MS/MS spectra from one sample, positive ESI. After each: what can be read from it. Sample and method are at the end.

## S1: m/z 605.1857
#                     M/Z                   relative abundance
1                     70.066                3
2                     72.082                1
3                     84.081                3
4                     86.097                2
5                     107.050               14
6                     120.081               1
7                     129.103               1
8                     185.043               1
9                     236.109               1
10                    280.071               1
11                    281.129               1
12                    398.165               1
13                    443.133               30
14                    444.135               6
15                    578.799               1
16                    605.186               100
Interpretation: Likely formula C27H34O14 ([M+Na]+, ion C27H34NaO14+). This scan alone may not settle the call. Observed at 7.7 min.
Annotated peaks: 107.050: C7H7O+; 443.133: C21H24NaO9+; 605.186: precursor

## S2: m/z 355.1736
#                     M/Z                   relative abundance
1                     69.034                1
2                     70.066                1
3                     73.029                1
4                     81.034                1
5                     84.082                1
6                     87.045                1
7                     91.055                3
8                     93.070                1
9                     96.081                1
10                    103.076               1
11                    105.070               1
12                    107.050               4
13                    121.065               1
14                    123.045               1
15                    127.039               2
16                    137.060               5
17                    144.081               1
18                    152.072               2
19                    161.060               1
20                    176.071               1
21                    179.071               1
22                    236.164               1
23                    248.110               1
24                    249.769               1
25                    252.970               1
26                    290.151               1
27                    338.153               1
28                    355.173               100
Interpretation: Low-mass fragments fit 144.081 C10H10N+, 127.039 C6H7O3+, 123.045 C7H7O2+, 121.065 C8H9O+, 107.050 C7H7O+, 105.070 C8H9+, 103.076 C5H11O2+, 96.081 C6H10N+, 93.070 C7H9+, 91.055 C7H7+, 87.045 C4H7O2+, 84.082 C5H10N+, 81.034 C5H5O+, 73.029 C3H5O2+, 70.066 C4H8N+, 69.034 C4H5O+. Possible markers: 91.055 (benzyl or tropylium), 84.082 (lysine or pipecolate immonium), 70.066 (proline immonium). Observed at 7.7 min.

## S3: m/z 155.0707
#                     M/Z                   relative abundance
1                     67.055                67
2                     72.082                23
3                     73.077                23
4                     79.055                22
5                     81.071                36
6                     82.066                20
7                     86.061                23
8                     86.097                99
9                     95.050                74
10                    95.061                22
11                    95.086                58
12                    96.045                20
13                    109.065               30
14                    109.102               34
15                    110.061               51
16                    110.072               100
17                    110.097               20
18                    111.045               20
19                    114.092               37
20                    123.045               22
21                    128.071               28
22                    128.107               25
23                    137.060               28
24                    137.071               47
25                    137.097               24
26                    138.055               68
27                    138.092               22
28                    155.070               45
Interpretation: Precursor loses H2O to 137.060, CH2O2 to 109.065, C2H4O2 to 95.050, C2H2O3 to 81.071. Low-mass fragments fit 123.045 C7H7O2+, 111.045 C6H7O2+, 110.072 C5H8N3+, 110.061 C6H8NO+, 109.065 C7H9O+, 96.045 C5H6NO+, 95.086 C7H11+, 95.061 C5H7N2+, 95.050 C6H7O+, 86.061 C4H8NO+, 82.066 C5H8N+, 81.071 C6H9+, 79.055 C6H7+. Possible markers: 110.072 (histidine immonium). Observed at 7.8 min.

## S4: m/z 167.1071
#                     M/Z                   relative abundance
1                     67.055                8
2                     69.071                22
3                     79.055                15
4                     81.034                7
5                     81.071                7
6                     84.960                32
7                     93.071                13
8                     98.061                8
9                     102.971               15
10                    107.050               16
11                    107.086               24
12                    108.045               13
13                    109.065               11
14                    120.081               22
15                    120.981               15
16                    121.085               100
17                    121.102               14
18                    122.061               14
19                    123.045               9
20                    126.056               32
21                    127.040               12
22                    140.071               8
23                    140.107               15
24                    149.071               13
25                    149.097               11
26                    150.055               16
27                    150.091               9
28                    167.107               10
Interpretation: Precursor loses H2O to 149.097, CH2O2 to 121.102, C2H4O2 to 107.086. Low-mass fragments fit 149.097 C10H13O+, 123.045 C7H7O2+, 122.061 C7H8NO+, 121.102 C9H13+, 120.081 C8H10N+, 109.065 C7H9O+, 108.045 C6H6NO+, 107.086 C8H11+, 107.050 C7H7O+, 98.061 C5H8NO+, 93.071 C7H9+, 81.071 C6H9+, 81.034 C5H5O+, 79.055 C6H7+, 67.055 C5H7+. Possible markers: 120.081 (phenylalanine immonium). Observed at 7.8 min.

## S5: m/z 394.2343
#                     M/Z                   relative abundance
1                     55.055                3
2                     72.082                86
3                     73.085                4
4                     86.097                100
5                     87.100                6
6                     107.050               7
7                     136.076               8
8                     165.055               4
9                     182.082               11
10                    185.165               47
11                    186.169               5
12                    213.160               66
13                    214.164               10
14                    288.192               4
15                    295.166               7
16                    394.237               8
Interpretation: Tentatively Val-Leu-Tyr, CC(C)CC(NC(=O)C(N)C(C)C)C(=O)NC(Cc1ccc(O)cc1)C(=O)O or a related isomer (C20H31N3O5, [M+H]+). Observed at 7.8 min.
Annotated peaks: 72.082: C4H10N+; 86.097: C5H12N+; 107.050: C7H7O+; 136.076: C8H10NO+; 182.082: C9H12NO3+; 185.165: C10H21N2O+; 213.160: C11H21N2O2+; 295.166: C15H23N2O4+; 394.237: precursor

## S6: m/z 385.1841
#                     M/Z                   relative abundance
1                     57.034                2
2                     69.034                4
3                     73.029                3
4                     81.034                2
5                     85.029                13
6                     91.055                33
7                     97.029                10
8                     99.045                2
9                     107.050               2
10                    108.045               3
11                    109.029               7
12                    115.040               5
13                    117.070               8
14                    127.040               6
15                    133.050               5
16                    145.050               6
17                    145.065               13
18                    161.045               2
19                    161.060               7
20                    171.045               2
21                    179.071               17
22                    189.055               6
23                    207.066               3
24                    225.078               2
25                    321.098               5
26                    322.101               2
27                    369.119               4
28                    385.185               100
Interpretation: Likely formula C17H30O8 ([M+Na]+, ion C17H30NaO8+). This ion alone may not settle the call. Observed at 7.8 min.
Annotated peaks: 57.034: C3H5O+; 69.034: C4H5O+; 73.029: C3H5O2+; 81.034: C5H5O+; 85.029: C4H5O2+; 91.055: C7H7+; 97.029: C5H5O2+; 99.045: C5H7O2+; 107.050: C7H7O+; 109.029: C6H5O2+; 115.040: C5H7O3+; 117.070: C9H9+; 127.040: C6H7O3+; 133.050: C5H9O4+; 145.050: C6H9O4+; 145.065: C10H9O+; 161.045: C6H9O5+; 161.060: C10H9O2+; 171.045: C11H7O2+; 179.071: C10H11O3+; 189.055: C11H9O3+; 207.066: C11H11O4+; 385.185: precursor

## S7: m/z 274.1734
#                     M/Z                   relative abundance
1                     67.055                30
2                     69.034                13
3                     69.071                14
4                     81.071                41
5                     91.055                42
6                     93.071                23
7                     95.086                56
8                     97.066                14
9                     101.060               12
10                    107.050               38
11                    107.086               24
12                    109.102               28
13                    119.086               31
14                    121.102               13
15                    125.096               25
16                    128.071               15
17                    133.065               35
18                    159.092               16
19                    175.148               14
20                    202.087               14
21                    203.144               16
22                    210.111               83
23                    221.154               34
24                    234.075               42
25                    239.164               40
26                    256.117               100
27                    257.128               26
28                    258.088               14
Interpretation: Low-mass fragments fit 69.034 C4H5O+, 67.055 C5H7+. Observed at 7.8 min.

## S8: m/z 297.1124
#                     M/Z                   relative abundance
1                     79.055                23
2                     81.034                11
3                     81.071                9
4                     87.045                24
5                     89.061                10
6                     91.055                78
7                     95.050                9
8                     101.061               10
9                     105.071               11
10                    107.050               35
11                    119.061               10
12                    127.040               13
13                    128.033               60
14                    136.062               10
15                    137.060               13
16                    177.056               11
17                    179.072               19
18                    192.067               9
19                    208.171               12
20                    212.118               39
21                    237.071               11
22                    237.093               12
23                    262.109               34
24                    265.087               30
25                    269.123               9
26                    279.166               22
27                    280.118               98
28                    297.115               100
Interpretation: Precursor loses CH4O to 265.087, C2H4O2 to 237.093. Low-mass fragments fit 136.062 C5H6N5+, 127.040 C6H7O3+, 119.061 C7H7N2+, 107.050 C7H7O+, 105.071 C8H9+, 101.061 C5H9O2+, 95.050 C6H7O+, 91.055 C7H7+, 89.061 C4H9O2+, 87.045 C4H7O2+, 81.071 C6H9+, 81.034 C5H5O+, 79.055 C6H7+. Possible markers: 91.055 (benzyl or tropylium). Observed at 7.8 min.

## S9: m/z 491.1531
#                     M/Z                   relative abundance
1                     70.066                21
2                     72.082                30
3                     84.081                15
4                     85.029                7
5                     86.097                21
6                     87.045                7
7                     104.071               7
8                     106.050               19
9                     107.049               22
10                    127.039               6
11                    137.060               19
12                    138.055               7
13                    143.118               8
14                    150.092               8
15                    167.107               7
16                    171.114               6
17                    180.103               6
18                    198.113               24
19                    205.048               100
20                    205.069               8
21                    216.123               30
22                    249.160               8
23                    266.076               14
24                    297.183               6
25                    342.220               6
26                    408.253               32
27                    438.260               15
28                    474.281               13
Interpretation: Low-mass fragments fit 171.114 C8H15N2O2+, 150.092 C9H12NO+, 143.118 C7H15N2O+, 127.039 C6H7O3+, 107.049 C7H7O+, 106.050 C3H8NO3+, 104.071 C4H10NO2+, 87.045 C4H7O2+, 86.097 C5H12N+, 85.029 C4H5O2+, 84.081 C5H10N+, 72.082 C4H10N+, 70.066 C4H8N+. Possible markers: 86.097 (leucine or isoleucine immonium), 84.081 (lysine or pipecolate immonium), 70.066 (proline immonium). Observed at 7.8 min.

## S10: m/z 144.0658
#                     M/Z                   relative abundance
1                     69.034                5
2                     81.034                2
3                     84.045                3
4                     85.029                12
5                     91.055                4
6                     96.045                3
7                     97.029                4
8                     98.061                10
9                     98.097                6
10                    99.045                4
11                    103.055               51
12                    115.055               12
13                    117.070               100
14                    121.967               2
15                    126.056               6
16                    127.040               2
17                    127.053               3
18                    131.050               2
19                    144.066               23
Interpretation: Composition C6H10NO3+; not identified further. This scan alone may not settle the call. Some main peaks are unassigned, so the spectrum may be mixed. Observed at 7.8 min.

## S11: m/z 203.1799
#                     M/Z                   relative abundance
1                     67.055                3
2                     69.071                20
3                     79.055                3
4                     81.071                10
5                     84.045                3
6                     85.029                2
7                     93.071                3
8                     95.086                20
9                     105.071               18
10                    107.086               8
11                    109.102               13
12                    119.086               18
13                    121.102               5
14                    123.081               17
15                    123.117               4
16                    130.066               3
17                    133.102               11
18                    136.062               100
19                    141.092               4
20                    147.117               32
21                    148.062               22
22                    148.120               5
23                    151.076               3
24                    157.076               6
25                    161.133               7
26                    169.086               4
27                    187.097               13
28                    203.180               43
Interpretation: Composition C15H23+; not identified further. Observed at 7.8 min.

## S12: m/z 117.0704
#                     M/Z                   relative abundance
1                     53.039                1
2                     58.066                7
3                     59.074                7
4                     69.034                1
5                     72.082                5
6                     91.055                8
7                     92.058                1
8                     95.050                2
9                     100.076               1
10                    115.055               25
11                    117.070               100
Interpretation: Composition C9H9+; not identified further. Observed at 7.8 min.

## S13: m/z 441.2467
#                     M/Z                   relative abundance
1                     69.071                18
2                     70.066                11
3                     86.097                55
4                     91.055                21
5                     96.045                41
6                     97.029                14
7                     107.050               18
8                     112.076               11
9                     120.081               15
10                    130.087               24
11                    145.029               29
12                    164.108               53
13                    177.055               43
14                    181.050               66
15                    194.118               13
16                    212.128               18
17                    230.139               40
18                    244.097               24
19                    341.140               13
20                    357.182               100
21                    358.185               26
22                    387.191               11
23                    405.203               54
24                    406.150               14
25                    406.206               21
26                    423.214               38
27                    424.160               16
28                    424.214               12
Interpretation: Low-mass fragments fit 164.108 C10H14NO+, 130.087 C6H12NO2+, 120.081 C8H10N+, 112.076 C6H10NO+, 107.050 C7H7O+, 97.029 C5H5O2+, 96.045 C5H6NO+, 91.055 C7H7+, 86.097 C5H12N+, 70.066 C4H8N+, 69.071 C5H9+. Possible markers: 120.081 (phenylalanine immonium), 91.055 (benzyl or tropylium), 86.097 (leucine or isoleucine immonium). Observed at 7.8 min.

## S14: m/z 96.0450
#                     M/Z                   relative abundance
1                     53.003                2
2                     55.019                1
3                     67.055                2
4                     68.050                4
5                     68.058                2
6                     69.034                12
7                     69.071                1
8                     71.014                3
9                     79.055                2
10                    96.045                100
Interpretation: Precursor loses HCN to 69.034, CO to 68.050. Low-mass fragments fit 69.034 C4H5O+. Observed at 7.8 min.

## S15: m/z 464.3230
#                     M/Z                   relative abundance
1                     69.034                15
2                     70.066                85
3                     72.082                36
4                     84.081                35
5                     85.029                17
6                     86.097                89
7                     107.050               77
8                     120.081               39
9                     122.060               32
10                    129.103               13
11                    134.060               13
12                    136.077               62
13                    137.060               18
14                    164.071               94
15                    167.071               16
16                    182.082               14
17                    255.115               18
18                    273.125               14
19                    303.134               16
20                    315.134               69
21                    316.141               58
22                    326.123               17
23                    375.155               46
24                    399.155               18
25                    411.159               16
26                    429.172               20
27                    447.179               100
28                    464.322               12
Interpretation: Low-mass fragments fit 136.077 C8H10NO+, 129.103 C6H13N2O+, 120.081 C8H10N+, 107.050 C7H7O+, 86.097 C5H12N+, 85.029 C4H5O2+, 84.081 C5H10N+, 72.082 C4H10N+, 70.066 C4H8N+, 69.034 C4H5O+. Possible markers: 136.077 (tyrosine immonium), 120.081 (phenylalanine immonium), 86.097 (leucine or isoleucine immonium). Observed at 7.8 min.

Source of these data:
Source: Cyrtopodium glutiniferum
Instrument: Q Exactive Plus
Preparation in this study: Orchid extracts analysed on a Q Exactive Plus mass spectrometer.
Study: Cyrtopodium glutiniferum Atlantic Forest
